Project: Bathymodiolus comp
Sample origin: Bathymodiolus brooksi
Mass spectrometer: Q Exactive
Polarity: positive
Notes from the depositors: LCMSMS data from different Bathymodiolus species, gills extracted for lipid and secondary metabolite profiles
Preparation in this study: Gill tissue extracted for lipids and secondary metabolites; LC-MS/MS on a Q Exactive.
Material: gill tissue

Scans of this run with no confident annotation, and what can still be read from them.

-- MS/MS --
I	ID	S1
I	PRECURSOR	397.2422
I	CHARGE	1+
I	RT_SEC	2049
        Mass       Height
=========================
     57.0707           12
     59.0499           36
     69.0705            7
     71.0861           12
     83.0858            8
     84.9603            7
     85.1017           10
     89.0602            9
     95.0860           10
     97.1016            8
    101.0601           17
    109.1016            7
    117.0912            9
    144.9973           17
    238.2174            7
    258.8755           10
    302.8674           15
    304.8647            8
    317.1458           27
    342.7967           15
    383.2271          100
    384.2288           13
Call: Low-mass fragments fit 117.0912 C6H13O2+, 109.1016 C8H13+, 101.0601 C5H9O2+, 97.1016 C7H13+, 95.0860 C7H11+, 89.0602 C4H9O2+, 85.1017 C6H13+, 83.0858 C6H11+, 71.0861 C5H11+, 69.0705 C5H9+.

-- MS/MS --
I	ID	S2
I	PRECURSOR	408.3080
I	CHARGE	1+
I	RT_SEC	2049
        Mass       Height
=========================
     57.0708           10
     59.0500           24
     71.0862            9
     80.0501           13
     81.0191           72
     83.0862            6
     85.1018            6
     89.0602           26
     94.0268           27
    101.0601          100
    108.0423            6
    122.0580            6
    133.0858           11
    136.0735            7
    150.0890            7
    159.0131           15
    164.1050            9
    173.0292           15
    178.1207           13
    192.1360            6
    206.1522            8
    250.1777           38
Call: Low-mass fragments fit 101.0601 C5H9O2+, 89.0602 C4H9O2+, 85.1018 C6H13+, 83.0862 C6H11+, 80.0501 C5H6N+, 71.0862 C5H11+.

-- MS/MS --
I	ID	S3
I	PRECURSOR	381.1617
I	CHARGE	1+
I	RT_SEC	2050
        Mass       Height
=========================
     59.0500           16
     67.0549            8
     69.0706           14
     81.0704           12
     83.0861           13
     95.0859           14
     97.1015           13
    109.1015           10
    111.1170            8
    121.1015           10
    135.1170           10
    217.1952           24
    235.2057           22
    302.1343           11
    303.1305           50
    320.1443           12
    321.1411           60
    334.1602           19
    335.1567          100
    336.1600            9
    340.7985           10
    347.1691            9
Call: Mass differences fit CH2O2 to 335.1567, C2H4O2 to 321.1411. Low-mass fragments fit 135.1170 C10H15+, 121.1015 C9H13+, 111.1170 C8H15+, 109.1015 C8H13+, 97.1015 C7H13+, 95.0859 C7H11+, 83.0861 C6H11+, 81.0704 C6H9+, 67.0549 C5H7+. Ranked ion formulas (unconfirmed): C13H25N4O9+ 0.15; C22H22FN2O3+ 0.11.

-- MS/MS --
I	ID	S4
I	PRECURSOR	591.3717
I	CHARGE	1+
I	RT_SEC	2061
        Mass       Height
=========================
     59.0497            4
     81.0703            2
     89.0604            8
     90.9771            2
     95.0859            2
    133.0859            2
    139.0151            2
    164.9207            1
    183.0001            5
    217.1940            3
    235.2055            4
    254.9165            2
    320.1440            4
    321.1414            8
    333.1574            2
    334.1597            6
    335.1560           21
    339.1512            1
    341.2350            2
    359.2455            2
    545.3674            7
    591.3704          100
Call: Mass differences fit CH2O2 to 545.3674. Low-mass fragments fit 133.0859 C6H13O3+, 95.0859 C7H11+, 89.0604 C4H9O2+, 81.0703 C6H9+, 59.0497 C3H7O+.

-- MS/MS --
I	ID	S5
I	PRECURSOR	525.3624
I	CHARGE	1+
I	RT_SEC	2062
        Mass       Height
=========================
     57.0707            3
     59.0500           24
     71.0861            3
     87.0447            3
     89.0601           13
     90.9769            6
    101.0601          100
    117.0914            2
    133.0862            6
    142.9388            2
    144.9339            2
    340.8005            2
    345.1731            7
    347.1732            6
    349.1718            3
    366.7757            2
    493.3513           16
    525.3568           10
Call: C26H53O10+; most likely C26H52O10 as [M+H]+. No structure assigned. Confidence 0.89.
Assigned peaks: m/z 59.0500 C3H7O+ | m/z 89.0601 C4H9O2+ | m/z 101.0601 C5H9O2+ | m/z 133.0862 C6H13O3+
Chance of each structure for C26H52O10 [M+H]+: CC(=O)OCC(C)OCC(C)OCC(C)OCC(C)OCC(C)OCC(C)OCC(C)OCC(C)O (in silico) 0.07 | CC(=O)OC(C)COC(C)COC(C)COC(C)COC(C)COC(C)COC(C)COC(C)CO (in silico) 0.05 | CC(=O)OCCCOCCCOCCCOCCCOCCCOCCCOCCCOCCCO 0.04 | other 0.84

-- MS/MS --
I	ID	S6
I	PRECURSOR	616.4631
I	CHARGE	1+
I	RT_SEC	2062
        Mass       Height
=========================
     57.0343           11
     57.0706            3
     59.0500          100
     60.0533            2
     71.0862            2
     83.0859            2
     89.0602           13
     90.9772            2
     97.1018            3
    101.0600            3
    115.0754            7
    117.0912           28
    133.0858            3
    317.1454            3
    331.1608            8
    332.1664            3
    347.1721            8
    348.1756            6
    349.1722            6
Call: Tentatively PPG (10), CC(O)COC(C)COC(C)COC(C)COC(C)COC(C)COC(C)COC(C)COC(C)COC(C)CO (C30H62O11, [M+NH4]+). Likely class: Organooxygen compounds. Confidence 0.64.
Assigned peaks: m/z 57.0343 C3H5O+ | m/z 59.0500 C3H7O+ | m/z 89.0602 C4H9O2+ | m/z 115.0754 C6H11O2+ | m/z 117.0912 C6H13O2+ | m/z 331.1608 C12H27O10+
Chance of each structure for C30H62O11 [M+NH4]+: PPG (10), CC(O)COC(C)COC(C)COC(C)COC(C)COC(C)COC(C)COC(C)COC(C)COC(C)CO 0.64 | CC(O)COC(C)COC(C)COC(C)COC(C)COCC(C)OCC(C)OCC(C)OCC(C)OCC(C)O 0.03 | other 0.33

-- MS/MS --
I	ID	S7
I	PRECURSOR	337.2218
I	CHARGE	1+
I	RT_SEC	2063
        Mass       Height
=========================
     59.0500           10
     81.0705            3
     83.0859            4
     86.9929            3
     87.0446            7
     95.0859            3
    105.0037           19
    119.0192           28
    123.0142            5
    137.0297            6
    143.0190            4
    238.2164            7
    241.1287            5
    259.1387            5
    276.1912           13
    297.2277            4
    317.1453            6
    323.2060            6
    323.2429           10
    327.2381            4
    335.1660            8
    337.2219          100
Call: Ion formula probably C16H33O7+. This spectrum alone may not be enough to confirm it.

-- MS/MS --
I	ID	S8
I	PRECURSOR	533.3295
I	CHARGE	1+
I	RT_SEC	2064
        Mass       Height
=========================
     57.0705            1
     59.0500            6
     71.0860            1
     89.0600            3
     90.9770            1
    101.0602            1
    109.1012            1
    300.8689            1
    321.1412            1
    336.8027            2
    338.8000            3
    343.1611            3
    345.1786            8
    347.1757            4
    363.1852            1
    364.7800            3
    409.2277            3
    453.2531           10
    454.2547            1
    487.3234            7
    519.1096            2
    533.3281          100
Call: Low-mass fragments fit 109.1012 C8H13+, 101.0602 C5H9O2+, 89.0600 C4H9O2+, 71.0860 C5H11+, 57.0705 C4H9+.
